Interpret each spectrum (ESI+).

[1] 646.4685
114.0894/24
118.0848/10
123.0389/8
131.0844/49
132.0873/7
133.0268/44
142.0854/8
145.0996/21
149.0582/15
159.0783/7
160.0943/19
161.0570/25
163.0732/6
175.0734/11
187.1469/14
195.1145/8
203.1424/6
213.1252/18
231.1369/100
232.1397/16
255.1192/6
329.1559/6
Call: Low-mass fragments fit 145.0996 C11H13+, 142.0854 C7H12NO2+, 131.0844 C10H11+, 118.0848 C5H12NO2+. Formula: undetermined. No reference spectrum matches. Retention 6.8 min.

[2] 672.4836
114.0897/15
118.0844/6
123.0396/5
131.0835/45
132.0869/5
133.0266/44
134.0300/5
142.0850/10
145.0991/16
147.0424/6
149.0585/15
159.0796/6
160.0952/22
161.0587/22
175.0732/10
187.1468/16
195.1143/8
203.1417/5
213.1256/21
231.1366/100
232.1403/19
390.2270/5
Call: Low-mass fragments fit 160.0952 C7H14NO3+, 145.0991 C11H13+, 142.0850 C7H12NO2+, 131.0835 C10H11+, 118.0844 C5H12NO2+. Formula: undetermined. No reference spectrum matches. Retention 6.9 min.

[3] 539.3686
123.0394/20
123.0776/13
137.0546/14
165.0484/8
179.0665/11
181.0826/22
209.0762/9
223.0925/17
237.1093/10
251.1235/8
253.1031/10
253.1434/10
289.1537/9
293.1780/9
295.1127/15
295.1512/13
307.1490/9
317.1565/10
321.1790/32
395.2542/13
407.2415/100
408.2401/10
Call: Formula: undetermined. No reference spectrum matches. Retention 5.9 min.

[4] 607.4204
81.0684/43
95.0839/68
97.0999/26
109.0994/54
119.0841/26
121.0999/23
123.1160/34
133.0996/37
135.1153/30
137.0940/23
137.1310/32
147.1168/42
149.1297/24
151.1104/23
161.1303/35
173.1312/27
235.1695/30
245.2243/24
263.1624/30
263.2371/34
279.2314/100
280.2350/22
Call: The ion is C35H59O8+. Retention 6.0 min.
Peak assignments: 81.0684 C6H9+ | 95.0839 C7H11+ | 97.0999 C7H13+ | 109.0994 C8H13+ | 119.0841 C9H11+ | 121.0999 C9H13+ | 123.1160 C9H15+ | 133.0996 C10H13+ | 135.1153 C10H15+ | 137.0940 C9H13O+ | 137.1310 C10H17+ | 151.1104 C10H15O+ | 161.1303 C12H17+ | 173.1312 C13H17+ | 245.2243 C18H29+ | 263.1624 C16H23O3+

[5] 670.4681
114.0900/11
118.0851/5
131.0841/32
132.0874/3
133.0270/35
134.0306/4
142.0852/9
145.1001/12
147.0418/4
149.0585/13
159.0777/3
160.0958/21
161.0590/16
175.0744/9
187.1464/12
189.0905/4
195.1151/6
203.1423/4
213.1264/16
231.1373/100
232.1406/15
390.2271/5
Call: Low-mass fragments fit 160.0958 C7H14NO3+, 145.1001 C11H13+, 142.0852 C7H12NO2+, 131.0841 C10H11+. Formula: undetermined. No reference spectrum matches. Retention 6.6 min.

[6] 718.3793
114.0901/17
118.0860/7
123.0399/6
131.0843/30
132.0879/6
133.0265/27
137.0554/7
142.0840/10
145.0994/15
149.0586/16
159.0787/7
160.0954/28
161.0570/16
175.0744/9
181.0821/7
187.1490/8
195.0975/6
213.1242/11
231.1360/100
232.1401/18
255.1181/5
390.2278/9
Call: Low-mass fragments fit 160.0954 C7H14NO3+, 145.0994 C11H13+, 131.0843 C10H11+, 114.0901 C6H12NO+. Formula: undetermined. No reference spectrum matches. Retention 5.7 min.

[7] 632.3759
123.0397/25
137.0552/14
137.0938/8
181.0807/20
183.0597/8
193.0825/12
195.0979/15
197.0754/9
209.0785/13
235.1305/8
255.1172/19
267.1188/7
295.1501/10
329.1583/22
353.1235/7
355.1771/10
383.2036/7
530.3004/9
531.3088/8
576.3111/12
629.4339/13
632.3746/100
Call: Precursor loses C4H8 to 576.3111. Formula: undetermined. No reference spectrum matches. Retention 6.2 min.

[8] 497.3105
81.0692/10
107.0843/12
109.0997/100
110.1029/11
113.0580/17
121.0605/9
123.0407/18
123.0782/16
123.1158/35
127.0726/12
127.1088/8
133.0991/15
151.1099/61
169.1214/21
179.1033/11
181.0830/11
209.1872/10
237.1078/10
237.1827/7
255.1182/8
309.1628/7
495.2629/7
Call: Ion formula probably C27H45O8+. Retention 5.7 min.
Peak assignments: 81.0692 C6H9+ | 107.0843 C8H11+ | 109.0997 C8H13+ | 113.0580 C6H9O2+ | 123.1158 C9H15+ | 133.0991 C10H13+ | 151.1099 C10H15O+ | 169.1214 C10H17O2+ | 209.1872 C14H25O+ | 237.1827 C15H25O2+

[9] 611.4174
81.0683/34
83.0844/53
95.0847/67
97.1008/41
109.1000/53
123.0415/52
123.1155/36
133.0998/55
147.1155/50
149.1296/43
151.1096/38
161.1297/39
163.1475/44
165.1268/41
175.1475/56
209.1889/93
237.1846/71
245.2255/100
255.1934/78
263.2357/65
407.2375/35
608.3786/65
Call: Low-mass fragments fit 147.1155 C11H15+, 133.0998 C10H13+, 123.1155 C9H15+, 109.1000 C8H13+, 97.1008 C7H13+, 95.0847 C7H11+, 83.0844 C6H11+, 81.0683 C6H9+. Formula: undetermined. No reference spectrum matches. Retention 6.2 min.

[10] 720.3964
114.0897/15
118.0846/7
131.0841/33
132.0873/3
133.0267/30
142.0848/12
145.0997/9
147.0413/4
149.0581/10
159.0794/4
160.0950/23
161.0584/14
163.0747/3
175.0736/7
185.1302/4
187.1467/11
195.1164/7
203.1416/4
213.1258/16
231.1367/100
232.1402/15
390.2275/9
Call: Low-mass fragments fit 145.0997 C11H13+, 142.0848 C7H12NO2+, 131.0841 C10H11+, 118.0846 C5H12NO2+. Formula: undetermined. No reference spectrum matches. Retention 6.0 min.

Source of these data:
Source: Tausonia pullulans
Mass spectrometer: impact HD
Preparation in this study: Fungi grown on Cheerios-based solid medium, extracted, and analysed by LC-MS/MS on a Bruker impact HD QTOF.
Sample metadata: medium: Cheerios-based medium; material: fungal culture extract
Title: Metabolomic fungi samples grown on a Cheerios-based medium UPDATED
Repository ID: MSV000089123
